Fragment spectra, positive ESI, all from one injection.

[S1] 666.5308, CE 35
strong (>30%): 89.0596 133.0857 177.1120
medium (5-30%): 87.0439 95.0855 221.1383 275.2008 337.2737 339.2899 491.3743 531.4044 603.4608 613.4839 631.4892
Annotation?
Ion formula probably C39H72NO7+. A better scan would help confirm this. The spectrum may be mixed. tR 4.0 min.
Possible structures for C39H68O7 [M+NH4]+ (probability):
Uvaricin, CCCCCCCCCCC(OC(C)=O)C1CCC(C2CCC(C(O)CCCCCCCCCCCCC3=CC(C)OC3=O)O2)O1: 20%
something else: 80%
Annotated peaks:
87.0439 = C4H7O2+
95.0855 = C7H11+
275.2008 = C18H27O2+
337.2737 = C21H37O3+
339.2899 = C21H39O3+
491.3743 = C30H51O5+
603.4608 = C37H63O6+ (loss of C2H9NO)
613.4839 = C39H65O5+ (loss of 2 H2O + NH3)
631.4892 = C39H67O6+ (loss of H2O + NH3)

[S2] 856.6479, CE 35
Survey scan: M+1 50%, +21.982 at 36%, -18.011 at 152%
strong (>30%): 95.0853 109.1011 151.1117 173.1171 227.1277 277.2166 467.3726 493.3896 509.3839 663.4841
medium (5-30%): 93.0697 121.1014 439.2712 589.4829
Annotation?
By mass alone: 151.1117 C10H15O+, 109.1011 C8H13+, 95.0853 C7H11+, 93.0697 C7H9+. No confident formula. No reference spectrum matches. tR 4.0 min.

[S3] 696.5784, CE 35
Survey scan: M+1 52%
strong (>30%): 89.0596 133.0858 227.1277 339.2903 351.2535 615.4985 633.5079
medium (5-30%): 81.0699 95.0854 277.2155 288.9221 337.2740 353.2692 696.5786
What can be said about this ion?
Likely formula C41H74O7 ([M+NH4]+, ion C41H78NO7+). tR 4.1 min.
Annotated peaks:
81.0699 = C6H9+
95.0854 = C7H11+
227.1277 = C12H19O4+
277.2155 = C18H29O2+
337.2740 = C21H37O3+
339.2903 = C21H39O3+
351.2535 = C21H35O4+
353.2692 = C21H37O4+
615.4985 = C39H67O5+ (loss of C2H11NO2)
633.5079 = C39H69O6+ (loss of C2H9NO)
696.5786 = C41H78NO7+ (precursor)

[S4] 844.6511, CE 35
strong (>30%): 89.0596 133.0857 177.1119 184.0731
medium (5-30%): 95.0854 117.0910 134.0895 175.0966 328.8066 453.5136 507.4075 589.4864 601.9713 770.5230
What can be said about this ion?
By mass alone: 117.0910 C6H13O2+, 95.0854 C7H11+, 89.0596 C4H9O2+. Often a marker: 89.0596 (polyethylene glycol unit); isomers are possible. No confident formula. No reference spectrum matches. The spectrum may be mixed. tR 4.1 min.

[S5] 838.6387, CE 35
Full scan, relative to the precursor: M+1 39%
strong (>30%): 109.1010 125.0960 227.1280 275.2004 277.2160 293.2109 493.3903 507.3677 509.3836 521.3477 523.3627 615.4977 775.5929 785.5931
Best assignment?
By mass alone: 109.1010 C8H13+. No confident formula. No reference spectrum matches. tR 4.1 min.

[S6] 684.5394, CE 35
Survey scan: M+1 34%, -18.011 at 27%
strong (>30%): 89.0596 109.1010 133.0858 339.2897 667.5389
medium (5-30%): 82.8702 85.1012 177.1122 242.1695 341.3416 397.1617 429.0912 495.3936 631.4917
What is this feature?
Ion formula probably C39H74NO8+. A better scan would help confirm this. tR 4.1 min.
Annotated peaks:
85.1012 = C6H13+
109.1010 = C8H13+
339.2897 = C21H39O3+
341.3416 = C22H45O2+
495.3936 = C29H53NO5+•
631.4917 = C39H67O6+ (loss of 2 H2O + NH3)
667.5389 = C39H73NO7+•

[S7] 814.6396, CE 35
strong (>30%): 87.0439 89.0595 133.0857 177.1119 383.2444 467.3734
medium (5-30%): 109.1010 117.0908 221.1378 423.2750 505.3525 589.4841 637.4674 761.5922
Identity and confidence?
By mass alone: 109.1010 C8H13+, 89.0595 C4H9O2+, 87.0439 C4H7O2+. Often a marker: 89.0595 (polyethylene glycol unit); isomers are possible. No confident formula. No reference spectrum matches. The spectrum may be mixed. tR 4.0 min.

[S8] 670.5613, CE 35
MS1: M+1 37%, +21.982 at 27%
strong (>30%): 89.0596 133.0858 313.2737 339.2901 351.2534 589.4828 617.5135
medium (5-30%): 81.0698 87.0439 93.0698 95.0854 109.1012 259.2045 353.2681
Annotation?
Likely formula C39H72O7 ([M+NH4]+, ion C39H76NO7+). tR 4.2 min.
Annotated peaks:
81.0698 = C6H9+
87.0439 = C4H7O2+
93.0698 = C7H9+
95.0854 = C7H11+
109.1012 = C8H13+
259.2045 = C18H27O+
313.2737 = C19H37O3+
339.2901 = C21H39O3+
351.2534 = C21H35O4+
353.2681 = C21H37O4+
589.4828 = C37H65O5+ (loss of C2H11NO2)
617.5135 = C39H69O5+ (loss of 2 H2O + NH3)

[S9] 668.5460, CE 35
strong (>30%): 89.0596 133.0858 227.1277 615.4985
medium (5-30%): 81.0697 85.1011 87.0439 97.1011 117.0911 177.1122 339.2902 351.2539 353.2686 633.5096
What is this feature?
Likely formula C39H70O7 ([M+NH4]+, ion C39H74NO7+). The spectrum may be mixed. tR 4.1 min.
Annotated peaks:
81.0697 = C6H9+
85.1011 = C6H13+
87.0439 = C4H7O2+
97.1011 = C7H13+
117.0911 = C6H13O2+
227.1277 = C12H19O4+
339.2902 = C21H39O3+
351.2539 = C21H35O4+
353.2686 = C21H37O4+
615.4985 = C39H67O5+ (loss of 2 H2O + NH3)
633.5096 = C39H69O6+ (loss of H2O + NH3)

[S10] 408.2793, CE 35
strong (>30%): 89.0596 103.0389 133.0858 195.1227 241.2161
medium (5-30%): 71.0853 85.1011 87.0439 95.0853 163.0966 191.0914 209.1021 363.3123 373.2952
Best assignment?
By mass alone: 103.0389 C4H7O3+, 95.0853 C7H11+, 89.0596 C4H9O2+, 87.0439 C4H7O2+, 85.1011 C6H13+, 71.0853 C5H11+. Often a marker: 89.0596 (polyethylene glycol unit); isomers are possible. No confident formula. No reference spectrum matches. The spectrum may be mixed. tR 4.0 min.

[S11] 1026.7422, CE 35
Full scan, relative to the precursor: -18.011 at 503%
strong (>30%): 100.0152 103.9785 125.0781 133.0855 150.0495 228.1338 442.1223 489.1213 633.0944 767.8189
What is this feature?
Ion formula probably C57H105NO12P+. A better scan would help confirm this. tR 4.1 min.

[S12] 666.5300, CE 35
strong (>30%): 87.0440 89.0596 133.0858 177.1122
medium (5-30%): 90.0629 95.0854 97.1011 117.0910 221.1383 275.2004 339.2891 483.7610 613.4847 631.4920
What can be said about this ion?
Ion formula probably C39H72NO7+. A better scan would help confirm this. The spectrum may be mixed. tR 4.1 min.
Annotated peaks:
87.0440 = C4H7O2+
95.0854 = C7H11+
97.1011 = C7H13+
117.0910 = C6H13O2+
275.2004 = C18H27O2+
339.2891 = C21H39O3+
613.4847 = C39H65O5+ (loss of 2 H2O + NH3)
631.4920 = C39H67O6+ (loss of H2O + NH3)

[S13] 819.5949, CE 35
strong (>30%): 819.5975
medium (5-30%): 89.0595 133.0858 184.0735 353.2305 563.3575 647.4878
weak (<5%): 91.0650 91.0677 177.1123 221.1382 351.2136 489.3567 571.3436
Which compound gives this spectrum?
By mass alone: 89.0595 C4H9O2+. Often a marker: 89.0595 (polyethylene glycol unit); isomers are possible. No confident formula. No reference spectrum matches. The spectrum may be mixed. tR 4.0 min.

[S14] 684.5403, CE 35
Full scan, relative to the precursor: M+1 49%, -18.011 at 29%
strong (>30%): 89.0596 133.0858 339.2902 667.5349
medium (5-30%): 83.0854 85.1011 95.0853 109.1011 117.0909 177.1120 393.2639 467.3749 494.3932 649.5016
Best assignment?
Ion formula probably C39H74NO8+. A better scan would help confirm this. tR 4.1 min.
Annotated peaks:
83.0854 = C6H11+
85.1011 = C6H13+
95.0853 = C7H11+
109.1011 = C8H13+
117.0909 = C6H13O2+
339.2902 = C21H39O3+
467.3749 = C28H51O5+
494.3932 = C30H54O5+•
649.5016 = C39H69O7+ (loss of H2O + NH3)
667.5349 = C39H73NO7+•

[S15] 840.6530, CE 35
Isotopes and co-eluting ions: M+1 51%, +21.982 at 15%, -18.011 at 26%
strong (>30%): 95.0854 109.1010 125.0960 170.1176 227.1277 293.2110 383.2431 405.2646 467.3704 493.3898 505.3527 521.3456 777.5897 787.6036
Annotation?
By mass alone: 170.1176 C9H16NO2+, 125.0960 C8H13O+, 109.1010 C8H13+, 95.0854 C7H11+. No confident formula. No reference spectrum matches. tR 4.1 min.

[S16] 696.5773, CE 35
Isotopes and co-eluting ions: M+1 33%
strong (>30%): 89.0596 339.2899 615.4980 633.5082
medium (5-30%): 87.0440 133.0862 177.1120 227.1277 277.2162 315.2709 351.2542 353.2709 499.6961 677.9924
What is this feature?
Likely formula C41H74O7 ([M+NH4]+, ion C41H78NO7+). tR 4.1 min.
Annotated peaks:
87.0440 = C4H7O2+
227.1277 = C12H19O4+
277.2162 = C18H29O2+
339.2899 = C21H39O3+
351.2542 = C21H35O4+
353.2709 = C24H35NO+•
615.4980 = C39H67O5+ (loss of C2H11NO2)
633.5082 = C39H69O6+ (loss of C2H9NO)

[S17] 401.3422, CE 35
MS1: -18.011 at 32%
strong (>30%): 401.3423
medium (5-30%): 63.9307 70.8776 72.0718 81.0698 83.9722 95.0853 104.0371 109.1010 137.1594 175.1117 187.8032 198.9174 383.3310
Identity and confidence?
Tentatively 7-Oxocholesterol, CC(C)CCCC(C)C1CCC2C3C(=O)C=C4CC(O)CCC4(C)C3CCC12C or a related isomer (C27H44O2, [M+H]+). tR 4.0 min.

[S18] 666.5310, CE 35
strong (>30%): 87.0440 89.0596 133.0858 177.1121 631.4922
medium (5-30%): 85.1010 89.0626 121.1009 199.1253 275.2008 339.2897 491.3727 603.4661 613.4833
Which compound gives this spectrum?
Ion formula probably C39H72NO7+. A better scan would help confirm this. The spectrum may be mixed. tR 4.0 min.
Possible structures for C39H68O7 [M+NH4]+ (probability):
Uvaricin, CCCCCCCCCCC(OC(C)=O)C1CCC(C2CCC(C(O)CCCCCCCCCCCCC3=CC(C)OC3=O)O2)O1: 20%
something else: 80%
Annotated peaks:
85.1010 = C6H13+
87.0440 = C4H7O2+
275.2008 = C18H27O2+
339.2897 = C21H39O3+
491.3727 = C30H51O5+
613.4833 = C39H65O5+ (loss of 2 H2O + NH3)
631.4922 = C39H67O6+ (loss of H2O + NH3)

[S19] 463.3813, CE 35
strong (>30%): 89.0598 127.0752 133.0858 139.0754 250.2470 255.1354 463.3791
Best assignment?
Ion formula probably C29H51O4+. A better scan would help confirm this. tR 4.0 min.
Possible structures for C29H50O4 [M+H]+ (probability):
Alpha-Tocospiro A, CC(=O)C1(O)C(C)=C(C)C(=O)C12CCC(C)(CCCC(C)CCCC(C)CCCC(C)C)O2: 11%
something else: 89%
Annotated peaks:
127.0752 = C7H11O2+
139.0754 = C8H11O2+
463.3791 = C29H51O4+ (precursor)

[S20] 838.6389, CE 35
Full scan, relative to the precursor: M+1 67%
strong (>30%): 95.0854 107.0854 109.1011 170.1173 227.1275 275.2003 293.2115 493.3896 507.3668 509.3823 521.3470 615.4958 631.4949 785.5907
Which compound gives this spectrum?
By mass alone: 109.1011 C8H13+, 107.0854 C8H11+, 95.0854 C7H11+. No confident formula. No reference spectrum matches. tR 4.0 min.

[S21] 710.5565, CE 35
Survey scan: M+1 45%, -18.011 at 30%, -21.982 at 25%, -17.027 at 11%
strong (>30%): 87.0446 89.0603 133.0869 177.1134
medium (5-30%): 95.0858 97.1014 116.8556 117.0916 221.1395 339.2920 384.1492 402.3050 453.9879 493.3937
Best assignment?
Ion formula probably C41H76NO8+. A better scan would help confirm this. tR 4.0 min.
Annotated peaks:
87.0446 = C4H7O2+
95.0858 = C7H11+
97.1014 = C7H13+
117.0916 = C6H13O2+
339.2920 = C24H37N+•

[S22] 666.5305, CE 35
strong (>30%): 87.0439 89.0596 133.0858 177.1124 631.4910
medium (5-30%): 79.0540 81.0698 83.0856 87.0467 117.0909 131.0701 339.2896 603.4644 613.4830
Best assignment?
Ion formula probably C39H72NO7+. A better scan would help confirm this. The spectrum may be mixed. tR 4.1 min.
Possible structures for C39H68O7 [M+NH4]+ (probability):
Uvaricin, CCCCCCCCCCC(OC(C)=O)C1CCC(C2CCC(C(O)CCCCCCCCCCCCC3=CC(C)OC3=O)O2)O1: 20%
something else: 80%
Annotated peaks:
79.0540 = C6H7+
81.0698 = C6H9+
83.0856 = C6H11+
87.0439 = C4H7O2+
117.0909 = C6H13O2+
131.0701 = C6H11O3+
339.2896 = C21H39O3+
603.4644 = C37H63O6+ (loss of C2H9NO)
613.4830 = C39H65O5+ (loss of 2 H2O + NH3)
631.4910 = C39H67O6+ (loss of H2O + NH3)

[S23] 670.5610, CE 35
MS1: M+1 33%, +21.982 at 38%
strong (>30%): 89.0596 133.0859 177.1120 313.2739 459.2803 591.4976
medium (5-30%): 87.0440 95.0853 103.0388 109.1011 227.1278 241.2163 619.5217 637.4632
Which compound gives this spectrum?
Likely formula C39H72O7 ([M+NH4]+, ion C39H76NO7+). A better scan would help confirm this. tR 4.1 min.
Annotated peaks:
87.0440 = C4H7O2+
95.0853 = C7H11+
103.0388 = C4H7O3+
109.1011 = C8H13+
227.1278 = C12H19O4+
241.2163 = C15H29O2+
313.2739 = C19H37O3+
591.4976 = C37H67O5+ (loss of C2H9NO2)

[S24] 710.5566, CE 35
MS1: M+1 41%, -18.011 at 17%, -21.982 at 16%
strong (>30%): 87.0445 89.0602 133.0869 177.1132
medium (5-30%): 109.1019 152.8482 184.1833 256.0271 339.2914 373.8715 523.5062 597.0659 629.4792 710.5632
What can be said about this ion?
Ion formula probably C41H76NO8+. tR 4.1 min.

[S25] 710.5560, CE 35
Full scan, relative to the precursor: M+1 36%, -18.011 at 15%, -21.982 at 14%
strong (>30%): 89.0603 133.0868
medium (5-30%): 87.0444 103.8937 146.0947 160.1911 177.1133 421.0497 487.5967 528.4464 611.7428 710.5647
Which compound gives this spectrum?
Ion formula probably C41H76NO8+. A better scan would help confirm this. tR 4.1 min.

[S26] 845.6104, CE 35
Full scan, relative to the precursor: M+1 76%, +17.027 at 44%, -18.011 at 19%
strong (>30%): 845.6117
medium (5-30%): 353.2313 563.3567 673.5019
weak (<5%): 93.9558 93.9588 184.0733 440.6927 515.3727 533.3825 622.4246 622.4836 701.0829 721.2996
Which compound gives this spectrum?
No confident formula. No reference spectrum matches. tR 4.0 min.

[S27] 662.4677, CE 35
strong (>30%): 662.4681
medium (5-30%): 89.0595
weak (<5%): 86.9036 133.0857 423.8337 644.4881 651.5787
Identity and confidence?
[M+NH4]+ of C31H64O13; best candidate, uncertain: CCCCCCCOCCOCCOCCOCCOCCOCCOCCOCCOCCOCCOCCOCCO. A better scan would help confirm this. tR 4.0 min.
Possible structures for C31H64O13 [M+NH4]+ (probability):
CCCCCCCOCCOCCOCCOCCOCCOCCOCCOCCOCCOCCOCCOCCO: 60%
something else: 40%
Annotated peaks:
89.0595 = C4H9O2+
662.4681 = C31H68NO13+ (precursor)

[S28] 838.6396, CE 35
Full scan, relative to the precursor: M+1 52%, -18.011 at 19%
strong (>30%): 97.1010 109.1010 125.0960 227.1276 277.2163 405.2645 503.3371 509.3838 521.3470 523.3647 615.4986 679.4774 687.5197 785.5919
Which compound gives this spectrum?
By mass alone: 125.0960 C8H13O+, 109.1010 C8H13+, 97.1010 C7H13+. No confident formula. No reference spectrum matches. tR 4.2 min.

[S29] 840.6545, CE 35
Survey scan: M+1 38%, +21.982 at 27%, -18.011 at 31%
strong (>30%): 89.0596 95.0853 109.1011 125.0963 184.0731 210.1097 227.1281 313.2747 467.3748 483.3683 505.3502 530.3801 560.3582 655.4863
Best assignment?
By mass alone: 125.0963 C8H13O+, 109.1011 C8H13+, 95.0853 C7H11+, 89.0596 C4H9O2+. Often a marker: 89.0596 (polyethylene glycol unit); isomers are possible. No confident formula. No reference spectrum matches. tR 4.2 min.

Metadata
Organism or sample type: Homo sapiens
Mass spectrometer: Obitrap ID-X Tribrid
Study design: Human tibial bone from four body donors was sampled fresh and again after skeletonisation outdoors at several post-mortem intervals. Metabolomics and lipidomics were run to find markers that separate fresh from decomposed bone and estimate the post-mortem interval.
Clinical group: deceased body donor
Time: 2-10 days (fresh, pre-placement)
Material: tibial bone
Decomposition stage: Fresh
Method: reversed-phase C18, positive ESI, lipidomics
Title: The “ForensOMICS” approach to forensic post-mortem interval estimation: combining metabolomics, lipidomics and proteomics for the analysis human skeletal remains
